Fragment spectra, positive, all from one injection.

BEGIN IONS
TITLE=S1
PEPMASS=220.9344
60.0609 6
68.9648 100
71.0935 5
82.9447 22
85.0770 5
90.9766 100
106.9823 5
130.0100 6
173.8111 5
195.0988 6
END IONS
Likely inorganic or metal-containing ion.

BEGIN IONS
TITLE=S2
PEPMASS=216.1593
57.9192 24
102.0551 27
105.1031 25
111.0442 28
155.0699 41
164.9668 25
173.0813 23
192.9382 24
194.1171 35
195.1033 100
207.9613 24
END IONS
Tentative composition C11H22NO3+. Some main peaks are unassigned, so the spectrum may be mixed.

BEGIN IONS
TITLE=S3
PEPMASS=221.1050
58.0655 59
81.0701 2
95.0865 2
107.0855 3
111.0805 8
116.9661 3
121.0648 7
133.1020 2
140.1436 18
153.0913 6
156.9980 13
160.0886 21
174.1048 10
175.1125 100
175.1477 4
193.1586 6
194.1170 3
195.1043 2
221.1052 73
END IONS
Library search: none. No confident formula. Small ions: 153.0913 C9H13O2+, 140.1436 C9H18N+, 111.0805 C7H11O+, 58.0655 C3H8N+.

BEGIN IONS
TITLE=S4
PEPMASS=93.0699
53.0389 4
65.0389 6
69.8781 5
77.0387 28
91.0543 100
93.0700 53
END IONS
Composition C7H9+; not identified further.

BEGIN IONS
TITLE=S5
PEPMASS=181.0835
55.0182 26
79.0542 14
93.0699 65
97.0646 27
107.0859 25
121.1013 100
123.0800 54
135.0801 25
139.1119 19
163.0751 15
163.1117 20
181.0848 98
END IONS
Tentative composition C8H14NaO3+.
Annotated peaks: 181.0848 = C8H14NaO3+ (precursor); 123.0800 = C8H11O+ (loss of H3NaO2); 107.0859 = C8H11+ (loss of H3NaO3); 97.0646 = C6H9O+ (loss of C2H5NaO2); 93.0699 = C7H9+ (loss of CH5NaO3); 79.0542 = C6H7+; 55.0182 = C3H3O+

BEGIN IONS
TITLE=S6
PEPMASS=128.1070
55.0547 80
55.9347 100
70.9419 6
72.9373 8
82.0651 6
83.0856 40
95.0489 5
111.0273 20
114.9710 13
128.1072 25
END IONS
Composition C7H14NO+; not identified further.

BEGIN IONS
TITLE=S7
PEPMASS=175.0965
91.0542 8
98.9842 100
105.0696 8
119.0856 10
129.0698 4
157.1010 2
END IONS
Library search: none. No confident formula.

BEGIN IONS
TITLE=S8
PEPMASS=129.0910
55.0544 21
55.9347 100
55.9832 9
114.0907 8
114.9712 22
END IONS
Likely formula C7H12O2 ([M+H]+, ion C7H13O2+). Some main peaks are unassigned, so the spectrum may be mixed.

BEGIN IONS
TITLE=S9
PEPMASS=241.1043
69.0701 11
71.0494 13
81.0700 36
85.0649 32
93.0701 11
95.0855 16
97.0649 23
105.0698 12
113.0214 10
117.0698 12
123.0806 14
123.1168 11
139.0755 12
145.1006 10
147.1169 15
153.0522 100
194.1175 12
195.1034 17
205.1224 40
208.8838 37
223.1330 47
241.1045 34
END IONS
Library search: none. No confident formula. Small ions: 117.0698 C9H9+, 105.0698 C8H9+, 97.0649 C6H9O+, 95.0855 C7H11+, 85.0649 C5H9O+, 81.0700 C6H9+, 71.0494 C4H7O+, 69.0701 C5H9+.

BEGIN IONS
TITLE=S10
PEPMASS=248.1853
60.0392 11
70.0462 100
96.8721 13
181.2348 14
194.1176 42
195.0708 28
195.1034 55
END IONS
Tentative composition C12H26NO4+. Some main peaks are unassigned, so the spectrum may be mixed.

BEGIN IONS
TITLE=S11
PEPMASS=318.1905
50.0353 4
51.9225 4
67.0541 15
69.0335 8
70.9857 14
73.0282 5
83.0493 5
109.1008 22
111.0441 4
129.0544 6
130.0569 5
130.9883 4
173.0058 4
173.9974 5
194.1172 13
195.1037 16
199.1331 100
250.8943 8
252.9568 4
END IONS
Tentative composition C15H28NO6+. The call may need more than this one scan.
Annotated peaks: 199.1331 = C11H19O3+; 129.0544 = C6H9O3+; 111.0441 = C6H7O2+; 109.1008 = C8H13+; 83.0493 = C5H7O+; 73.0282 = C3H5O2+; 69.0335 = C4H5O+; 67.0541 = C5H7+

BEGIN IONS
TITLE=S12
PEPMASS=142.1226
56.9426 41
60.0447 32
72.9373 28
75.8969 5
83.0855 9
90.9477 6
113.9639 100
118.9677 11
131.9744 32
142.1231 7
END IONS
Likely formula C8H15NO ([M+H]+, ion C8H16NO+). Some main peaks are unassigned, so the spectrum may be mixed.

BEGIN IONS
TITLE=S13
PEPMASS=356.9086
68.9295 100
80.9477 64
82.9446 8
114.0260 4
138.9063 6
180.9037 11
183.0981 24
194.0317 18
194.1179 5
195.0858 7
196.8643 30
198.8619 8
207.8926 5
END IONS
Likely inorganic or metal-containing ion.

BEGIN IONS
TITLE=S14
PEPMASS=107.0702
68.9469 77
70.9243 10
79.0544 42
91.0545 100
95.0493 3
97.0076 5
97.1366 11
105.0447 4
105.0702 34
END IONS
Tentative composition C4H11O3+. Some main peaks are unassigned, so the spectrum may be mixed.

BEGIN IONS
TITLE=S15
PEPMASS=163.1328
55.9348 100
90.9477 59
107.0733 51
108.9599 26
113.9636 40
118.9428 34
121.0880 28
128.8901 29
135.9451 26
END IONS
Likely formula C8H18O3 ([M+H]+, ion C8H19O3+). Some main peaks are unassigned, so the spectrum may be mixed.

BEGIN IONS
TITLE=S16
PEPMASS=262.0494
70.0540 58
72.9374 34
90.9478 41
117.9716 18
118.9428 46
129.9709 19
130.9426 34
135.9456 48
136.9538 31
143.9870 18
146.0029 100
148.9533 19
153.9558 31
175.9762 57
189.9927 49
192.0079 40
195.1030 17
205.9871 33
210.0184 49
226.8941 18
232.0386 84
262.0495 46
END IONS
Likely inorganic or metal-containing ion.

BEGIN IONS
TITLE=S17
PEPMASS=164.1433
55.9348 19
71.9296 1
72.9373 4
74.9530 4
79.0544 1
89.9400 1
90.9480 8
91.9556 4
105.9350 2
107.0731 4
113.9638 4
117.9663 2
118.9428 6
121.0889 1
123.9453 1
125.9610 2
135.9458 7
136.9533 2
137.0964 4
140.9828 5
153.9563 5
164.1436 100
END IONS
Likely inorganic or metal-containing ion.

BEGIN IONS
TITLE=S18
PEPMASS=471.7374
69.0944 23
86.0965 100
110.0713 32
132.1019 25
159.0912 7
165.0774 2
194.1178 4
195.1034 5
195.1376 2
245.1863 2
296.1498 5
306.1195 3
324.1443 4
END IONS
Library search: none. No confident formula. Small ions: 159.0912 C10H11N2+, 132.1019 C6H14NO2+, 110.0713 C5H8N3+, 86.0965 C5H12N+. Possible markers: 110.0713 (histidine immonium), 86.0965 (leucine or isoleucine immonium).

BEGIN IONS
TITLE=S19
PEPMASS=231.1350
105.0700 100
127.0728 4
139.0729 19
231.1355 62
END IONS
[M+H]+ of C11H14N6; best candidate, uncertain: 2-N-[(2-methylphenyl)methyl]-1,3,5-triazine-2,4,6-triamine, Cc1ccccc1CNc1nc(N)nc(N)n1.
Candidates for C11H14N6 [M+H]+, with the chance of each: 51% 2-N-[(2-methylphenyl)methyl]-1,3,5-triazine-2,4,6-triamine, Cc1ccccc1CNc1nc(N)nc(N)n1; 4% 2-N-[(4-methylphenyl)methyl]-1,3,5-triazine-2,4,6-triamine, Cc1ccc(CNc2nc(N)nc(N)n2)cc1; 45% something else

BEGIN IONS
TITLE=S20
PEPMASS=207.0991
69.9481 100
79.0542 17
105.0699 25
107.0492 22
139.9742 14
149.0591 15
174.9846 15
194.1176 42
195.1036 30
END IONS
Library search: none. No confident formula. Small ions: 79.0542 C6H7+.

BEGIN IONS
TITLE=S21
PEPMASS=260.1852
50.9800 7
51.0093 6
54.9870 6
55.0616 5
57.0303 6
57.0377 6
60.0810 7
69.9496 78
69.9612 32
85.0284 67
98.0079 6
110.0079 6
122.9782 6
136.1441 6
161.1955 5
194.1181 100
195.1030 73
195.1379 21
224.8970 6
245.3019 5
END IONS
Tentative composition C13H26NO4+.
Annotated peaks: 195.1379 = C12H19O2+ (loss of CH7NO2); 194.1181 = C11H16NO2+ (loss of C2H10O2); 85.0284 = C4H5O2+; 60.0810 = C3H10N+

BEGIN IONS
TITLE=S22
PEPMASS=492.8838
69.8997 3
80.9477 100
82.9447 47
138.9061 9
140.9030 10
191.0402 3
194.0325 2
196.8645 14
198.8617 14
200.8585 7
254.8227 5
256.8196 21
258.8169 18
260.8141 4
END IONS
Likely inorganic or metal-containing ion.
